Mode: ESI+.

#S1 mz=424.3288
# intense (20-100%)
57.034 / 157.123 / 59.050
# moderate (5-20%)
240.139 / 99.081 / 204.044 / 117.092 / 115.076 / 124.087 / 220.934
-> [M+NH4]+ of C21H42O7; best candidate, uncertain: C=CCOCC(C)OCC(C)OCC(C)OCC(C)OCC(C)OCC(C)O. Class: Organooxygen compounds. Estimated probability 0.57. Eluted at 4.5 min.
Peak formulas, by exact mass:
- m/z 157.123 C9H17O2+
- m/z 117.092 C6H13O2+
- m/z 115.076 C6H11O2+
- m/z 99.081 C6H11O+
- m/z 59.050 C3H7O+
- m/z 57.034 C3H5O+
Structure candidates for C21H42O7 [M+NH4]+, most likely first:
- C=CCOCC(C)OCC(C)OCC(C)OCC(C)OCC(C)OCC(C)O, p=57%
- C=CCOC(C)COC(C)COC(C)COC(C)COC(C)COC(C)CO (in silico), p=3%
- none of these, p=40%

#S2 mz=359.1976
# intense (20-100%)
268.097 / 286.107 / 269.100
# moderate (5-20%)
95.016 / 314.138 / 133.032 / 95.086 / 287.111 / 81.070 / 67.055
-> Ion formula C20H27N2O4+; adduct and structure open. Much of the strong signal is not assigned to this ion. Eluted at 4.9 min.

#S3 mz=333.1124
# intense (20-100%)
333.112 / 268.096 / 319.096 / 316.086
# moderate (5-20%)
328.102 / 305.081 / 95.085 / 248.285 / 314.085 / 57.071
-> Mass differences fit NH3 to 316.086, C2H4 to 305.081. Fragments with one fitting formula: 95.085 C7H11+, 57.071 C4H9+. Candidate ion formulas, none certain: C13H21N2O6S+ (score 0.26, explains 70%); C15H23Cl2N2O2+ (score 0.14, explains 70%). Eluted at 4.8 min.

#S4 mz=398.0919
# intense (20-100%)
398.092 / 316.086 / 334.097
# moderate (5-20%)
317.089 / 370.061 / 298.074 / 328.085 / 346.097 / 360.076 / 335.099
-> Mass differences fit C2H4 to 370.061. Candidate ion formulas, none certain: C17H20NO8S+ (score 0.26, explains 87%). Eluted at 4.7 min.

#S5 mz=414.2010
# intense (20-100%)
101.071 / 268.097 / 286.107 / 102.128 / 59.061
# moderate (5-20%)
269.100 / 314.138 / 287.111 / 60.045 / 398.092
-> Fragments with one fitting formula: 102.128 C6H16N+, 101.071 C4H9N2O+, 60.045 C2H6NO+, 59.061 C2H7N2+. Eluted at 4.7 min.

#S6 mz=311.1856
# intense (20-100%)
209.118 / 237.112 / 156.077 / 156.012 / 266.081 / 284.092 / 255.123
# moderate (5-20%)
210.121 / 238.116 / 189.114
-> Best ion formula, uncertain: C17H27O5+. This spectrum alone may not be enough to confirm it. Estimated probability 0.63. Eluted at 4.5 min.
Peak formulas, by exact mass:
- m/z 255.123 C13H19O5+ loss of C4H8
- m/z 237.112 C13H17O4+ loss of C4H10O
- m/z 209.118 C12H17O3+

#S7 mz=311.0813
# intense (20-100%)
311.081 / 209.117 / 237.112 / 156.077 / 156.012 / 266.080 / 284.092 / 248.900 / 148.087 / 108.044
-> Candidate ion formulas, none certain: C12H15N4O4S+ (score 0.19, explains 67%). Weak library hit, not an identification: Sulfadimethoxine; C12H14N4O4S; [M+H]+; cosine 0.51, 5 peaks. Eluted at 4.5 min.

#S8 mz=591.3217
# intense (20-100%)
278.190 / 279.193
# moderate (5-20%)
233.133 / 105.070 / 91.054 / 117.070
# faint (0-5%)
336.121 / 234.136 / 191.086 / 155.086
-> Best ion formula, uncertain: C38H43N2O4+. Estimated probability 0.71. Eluted at 4.8 min.
Peak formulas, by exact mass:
- m/z 278.190 C20H24N+
- m/z 233.133 C18H17+
- m/z 117.070 C9H9+
- m/z 105.070 C8H9+
- m/z 91.054 C7H7+

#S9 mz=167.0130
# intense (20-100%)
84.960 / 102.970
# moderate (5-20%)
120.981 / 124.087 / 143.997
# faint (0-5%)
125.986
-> Reads as inorganic or metal-containing ion. Estimated probability 0.80. Eluted at 4.8 min.

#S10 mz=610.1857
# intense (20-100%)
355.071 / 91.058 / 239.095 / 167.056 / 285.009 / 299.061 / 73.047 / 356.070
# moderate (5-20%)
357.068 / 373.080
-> Reads as siloxane background ion. Estimated probability 0.95. Eluted at 4.6 min.

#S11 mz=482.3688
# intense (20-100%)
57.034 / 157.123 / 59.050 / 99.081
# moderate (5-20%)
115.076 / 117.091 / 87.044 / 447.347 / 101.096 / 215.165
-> Likely formula C24H48O8 ([M+NH4]+, ion C24H52NO8+). Class: Organooxygen compounds. Estimated probability 0.87. Eluted at 4.9 min.
Peak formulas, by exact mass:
- m/z 215.165 C12H23O3+
- m/z 157.123 C9H17O2+
- m/z 117.091 C6H13O2+
- m/z 115.076 C6H11O2+
- m/z 101.096 C6H13O+
- m/z 99.081 C6H11O+
- m/z 87.044 C4H7O2+
- m/z 59.050 C3H7O+
- m/z 57.034 C3H5O+
Structure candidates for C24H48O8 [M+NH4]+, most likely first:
- C=CCOCC(C)OCC(C)OCC(C)OCC(C)OCC(C)OCC(C)OCC(C)O (in silico), p=22%
- none of these, p=78%

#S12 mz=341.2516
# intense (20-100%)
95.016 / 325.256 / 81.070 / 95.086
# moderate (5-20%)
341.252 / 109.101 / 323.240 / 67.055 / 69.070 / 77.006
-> Fragments with one fitting formula: 109.101 C8H13+, 95.086 C7H11+, 81.070 C6H9+, 69.070 C5H9+, 67.055 C5H7+. Candidate ion formulas, none certain: C20H37O2S+ (score 0.36, explains 88%). Eluted at 4.5 min.

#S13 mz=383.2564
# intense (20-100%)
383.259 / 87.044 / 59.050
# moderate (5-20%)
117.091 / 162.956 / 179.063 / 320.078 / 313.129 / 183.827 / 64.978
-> Fragments with one fitting formula: 87.044 C4H7O2+, 59.050 C3H7O+. Candidate ion formulas, none certain: C18H40O6P+ (score 0.35, explains 52%); C25H35O3+ (score 0.19, explains 46%). Eluted at 4.9 min.

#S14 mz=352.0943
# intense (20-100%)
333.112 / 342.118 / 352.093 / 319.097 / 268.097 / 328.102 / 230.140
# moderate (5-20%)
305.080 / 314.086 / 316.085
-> Ion formula C18H19KNO4+; adduct and structure open. This ion alone may not settle the call. Much of the strong signal is not assigned to this ion. Eluted at 4.8 min.

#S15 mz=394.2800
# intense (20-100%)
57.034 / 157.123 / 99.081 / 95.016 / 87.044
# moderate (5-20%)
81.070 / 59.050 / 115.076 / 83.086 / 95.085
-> Best ion formula, uncertain: C19H40NO7+. Estimated probability 0.50. Eluted at 4.9 min.
Peak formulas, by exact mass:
- m/z 157.123 C9H17O2+
- m/z 115.076 C6H11O2+
- m/z 99.081 C6H11O+
- m/z 95.085 C7H11+
- m/z 87.044 C4H7O2+
- m/z 83.086 C6H11+
- m/z 81.070 C6H9+
- m/z 59.050 C3H7O+
- m/z 57.034 C3H5O+

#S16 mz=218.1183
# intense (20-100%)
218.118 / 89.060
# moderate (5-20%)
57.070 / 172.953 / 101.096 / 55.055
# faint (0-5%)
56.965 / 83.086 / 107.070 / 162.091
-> Fragments with one fitting formula: 83.086 C6H11+, 57.070 C4H9+, 55.055 C4H7+. Eluted at 4.9 min.

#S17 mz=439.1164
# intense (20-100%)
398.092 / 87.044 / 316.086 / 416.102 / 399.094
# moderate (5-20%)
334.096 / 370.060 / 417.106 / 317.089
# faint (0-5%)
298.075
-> Fragments with one fitting formula: 87.044 C4H7O2+. Candidate ion formulas, none certain: C19H23N2O8S+ (score 0.09, explains 76%). Eluted at 4.7 min.

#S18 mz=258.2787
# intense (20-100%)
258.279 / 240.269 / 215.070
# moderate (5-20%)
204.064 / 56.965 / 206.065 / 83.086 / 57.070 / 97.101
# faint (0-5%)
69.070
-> Ion formula C16H36NO+; adduct and structure open. Eluted at 4.8 min.

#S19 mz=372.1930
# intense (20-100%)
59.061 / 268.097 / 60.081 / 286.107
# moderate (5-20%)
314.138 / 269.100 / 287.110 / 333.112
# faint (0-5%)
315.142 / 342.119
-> Fragments with one fitting formula: 60.081 C3H10N+, 59.061 C2H7N2+. Candidate ion formulas, none certain: C20H26N3O4+ (score 0.29, explains 76%). Eluted at 4.7 min.

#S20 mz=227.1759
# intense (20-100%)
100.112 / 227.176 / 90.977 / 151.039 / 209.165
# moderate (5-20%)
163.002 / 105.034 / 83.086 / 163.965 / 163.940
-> Best ion formula, uncertain: C12H23N2O2+. Estimated probability 0.86. Eluted at 4.9 min.
Peak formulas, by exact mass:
- m/z 227.176 precursor
- m/z 209.165 C12H21N2O+ loss of H2O
- m/z 105.034 C7H5O+
- m/z 100.112 C6H14N+
- m/z 83.086 C6H11+
Structure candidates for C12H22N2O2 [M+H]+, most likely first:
- 1,8-diazacyclotetradecane-2,7-dione, O=C1CCCCC(=O)NCCCCCCN1, p=26%
- 3-(2-methylbutyl)-6-propan-2-ylpiperazine-2,5-dione, CCC(C)CC1NC(=O)C(C(C)C)NC1=O, p=4%
- 3-pentyl-6-propan-2-ylpiperazine-2,5-dione, CCCCCC1NC(=O)C(C(C)C)NC1=O, p=4%
- none of these, p=66%

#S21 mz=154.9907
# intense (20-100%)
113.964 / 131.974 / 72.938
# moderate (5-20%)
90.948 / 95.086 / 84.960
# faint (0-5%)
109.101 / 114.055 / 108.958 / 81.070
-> Reads as inorganic or metal-containing ion. Estimated probability 0.80. Eluted at 4.5 min.

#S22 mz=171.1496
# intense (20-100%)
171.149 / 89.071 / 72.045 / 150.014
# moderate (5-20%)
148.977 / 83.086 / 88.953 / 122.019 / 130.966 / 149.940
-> [M+H]+ of C9H18N2O; best candidate, uncertain: 3-Cyclohexyl-1,1-dimethylurea, CN(C)C(=O)NC1CCCCC1. Estimated probability 0.62. Eluted at 4.9 min.
Peak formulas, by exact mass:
- m/z 171.149 precursor
- m/z 89.071 C3H9N2O+ loss of C6H10
- m/z 83.086 C6H11+ loss of C3H8N2O
- m/z 72.045 C3H6NO+ loss of C6H13N
Structure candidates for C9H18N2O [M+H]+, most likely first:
- 3-Cyclohexyl-1,1-dimethylurea, CN(C)C(=O)NC1CCCCC1, p=62%
- none of these, p=38%

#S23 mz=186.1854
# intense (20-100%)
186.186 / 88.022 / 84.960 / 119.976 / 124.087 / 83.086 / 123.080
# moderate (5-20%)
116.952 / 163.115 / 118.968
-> Best ion formula, uncertain: C11H24NO+. A better scan would help confirm this. Much of the strong signal is not assigned to this ion. Eluted at 5.0 min.

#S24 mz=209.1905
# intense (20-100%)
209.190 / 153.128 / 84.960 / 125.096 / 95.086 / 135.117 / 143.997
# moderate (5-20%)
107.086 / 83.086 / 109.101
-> Ion formula C14H25O+; adduct and structure open. Estimated probability 0.97. Eluted at 4.6 min.
Peak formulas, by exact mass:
- m/z 209.190 precursor
- m/z 153.128 C10H17O+ loss of C4H8
- m/z 135.117 C10H15+ loss of C4H10O
- m/z 125.096 C8H13O+ loss of C6H12
- m/z 109.101 C8H13+
- m/z 107.086 C8H11+
- m/z 95.086 C7H11+
- m/z 83.086 C6H11+
Structure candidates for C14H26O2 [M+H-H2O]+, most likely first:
- 2,4,7,9-Tetramethyl-5-decyne-4,7-diol, CC(C)CC(C)(O)C#CC(C)(O)CC(C)C, p=30%
- none of these, p=70%

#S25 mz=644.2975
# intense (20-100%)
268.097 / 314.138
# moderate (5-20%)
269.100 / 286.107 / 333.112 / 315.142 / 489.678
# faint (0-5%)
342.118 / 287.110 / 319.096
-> [2M+NH4]+ of C18H19NO4, probably Coumarin 314, CCOC(=O)c1cc2cc3c4c(c2oc1=O)CCCN4CCC3. Class: Coumarins and derivatives. This ion alone may not settle the call. Estimated probability 0.83. Eluted at 4.6 min.
Peak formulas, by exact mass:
- m/z 333.112 C21H17O4+
- m/z 314.138 C18H20NO4+
- m/z 286.107 C16H16NO4+ (*OC(=O)c1cc2cc3c4c(c2oc1=O)CCCN4CCC3)
- m/z 268.097 C16H14NO3+ (*C(=O)c1cc2cc3c4c(c2oc1=O)CCCN4CCC3)

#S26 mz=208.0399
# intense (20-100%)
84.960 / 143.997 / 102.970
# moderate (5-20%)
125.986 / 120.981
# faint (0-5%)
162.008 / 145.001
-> Reads as calcium adduct ion (CaC7H10N3O2+). Estimated probability 0.80. Eluted at 4.5 min.

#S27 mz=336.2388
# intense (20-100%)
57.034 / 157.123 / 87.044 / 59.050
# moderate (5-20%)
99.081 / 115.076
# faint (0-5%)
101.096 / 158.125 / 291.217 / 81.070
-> Likely formula C16H30O6 ([M+NH4]+, ion C16H34NO6+). Estimated probability 0.78. Eluted at 4.6 min.
Peak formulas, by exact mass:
- m/z 157.123 C9H17O2+
- m/z 115.076 C6H11O2+
- m/z 99.081 C6H11O+
- m/z 87.044 C4H7O2+
- m/z 59.050 C3H7O+
- m/z 57.034 C3H5O+

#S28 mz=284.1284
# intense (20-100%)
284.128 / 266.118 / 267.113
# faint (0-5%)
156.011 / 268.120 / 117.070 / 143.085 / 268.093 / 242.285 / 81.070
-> Mass differences fit H2O to 266.118. Fragments with one fitting formula: 143.085 C11H11+, 117.070 C9H9+. Eluted at 4.4 min.

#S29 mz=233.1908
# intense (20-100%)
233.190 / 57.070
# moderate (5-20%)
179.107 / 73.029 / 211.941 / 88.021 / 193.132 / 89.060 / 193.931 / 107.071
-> Best ion formula, uncertain: C16H25O+. This spectrum alone may not be enough to confirm it. Eluted at 5.0 min.

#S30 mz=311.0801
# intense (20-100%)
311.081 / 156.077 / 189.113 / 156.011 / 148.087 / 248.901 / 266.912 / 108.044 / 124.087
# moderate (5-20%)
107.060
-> [M+H]+ of C12H14N4O4S; best candidate, uncertain: Sulfadimethoxine, COc1cc(NS(=O)(=O)c2ccc(N)cc2)nc(OC)n1. Estimated probability 0.58. Eluted at 5.0 min.
Peak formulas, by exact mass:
- m/z 311.081 precursor
- m/z 189.113 C10H13N4+
- m/z 156.077 C6H10N3O2+
- m/z 156.011 C6H6NO2S+
- m/z 148.087 C8H10N3+
- m/z 124.087 C6H10N3+
- m/z 108.044 C6H6NO+
- m/z 107.060 C6H7N2+
Structure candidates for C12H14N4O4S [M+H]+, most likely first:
- Sulfadimethoxine, COc1cc(NS(=O)(=O)c2ccc(N)cc2)nc(OC)n1, p=58%
- Sulfadoxine, COc1ncnc(NS(=O)(=O)c2ccc(N)cc2)c1OC, p=20%
- sulphamoprine, COc1cc(OC)nc(NS(=O)(=O)c2ccc(N)cc2)n1, p=4%
- none of these, p=18%

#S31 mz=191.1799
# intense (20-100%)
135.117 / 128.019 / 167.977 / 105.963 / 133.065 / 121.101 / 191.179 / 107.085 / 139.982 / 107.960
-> Best ion formula, uncertain: C14H23+. Much of the strong signal is not assigned to this ion. Eluted at 4.6 min.

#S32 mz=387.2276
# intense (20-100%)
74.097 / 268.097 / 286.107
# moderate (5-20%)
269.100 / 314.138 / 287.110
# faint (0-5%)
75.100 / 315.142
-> Likely formula C22H30N2O4 ([M+H]+, ion C22H31N2O4+). Estimated probability 0.90. Eluted at 4.7 min.
Peak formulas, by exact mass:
- m/z 314.138 C18H20NO4+ loss of C4H11N
- m/z 286.107 C16H16NO4+
- m/z 74.097 C4H12N+

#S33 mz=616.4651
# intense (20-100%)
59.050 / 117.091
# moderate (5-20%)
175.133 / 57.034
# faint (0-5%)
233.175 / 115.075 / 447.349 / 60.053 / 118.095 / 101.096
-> [M+NH4]+ of C30H62O11, probably PPG (10), CC(O)COC(C)COC(C)COC(C)COC(C)COC(C)COC(C)COC(C)COC(C)COC(C)CO. Class: Organooxygen compounds. Estimated probability 0.81. Eluted at 4.5 min.
Peak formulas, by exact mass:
- m/z 233.175 C12H25O4+
- m/z 175.133 C9H19O3+
- m/z 117.091 C6H13O2+
- m/z 59.050 C3H7O+
- m/z 57.034 C3H5O+
Structure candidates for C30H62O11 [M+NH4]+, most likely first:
- PPG (10), CC(O)COC(C)COC(C)COC(C)COC(C)COC(C)COC(C)COC(C)COC(C)COC(C)CO, p=81%
- CC(O)COC(C)COC(C)COC(C)COC(C)COCC(C)OCC(C)OCC(C)OCC(C)OCC(C)O, p=6%
- none of these, p=13%

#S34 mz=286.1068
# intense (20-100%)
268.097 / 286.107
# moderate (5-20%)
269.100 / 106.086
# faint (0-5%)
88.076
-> [M+H]+ of C16H15NO4; a weak lead is Coumarin 343, O=C(O)c1cc2cc3c4c(c2oc1=O)CCCN4CCC3 or something close to it. Class: Coumarins and derivatives. Estimated probability 0.52. Eluted at 4.8 min.
Peak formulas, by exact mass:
- m/z 286.107 precursor
- m/z 268.097 C16H14NO3+ loss of H2O
Structure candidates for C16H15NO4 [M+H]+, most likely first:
- Coumarin 343, O=C(O)c1cc2cc3c4c(c2oc1=O)CCCN4CCC3, p=45%
- none of these, p=55%

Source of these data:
Acquired on: Q Exactive
Preparation in this study: C18 reversed-phase UHPLC, Thermo Q Exactive, positive mode LC-MS/MS.
Sample metadata: material: standard mix; run type: standard; method: C18 RP UHPLC, positive LC-MS/MS, Q Exactive
Study: Kulomo-related molecule 94NPD1
MassIVE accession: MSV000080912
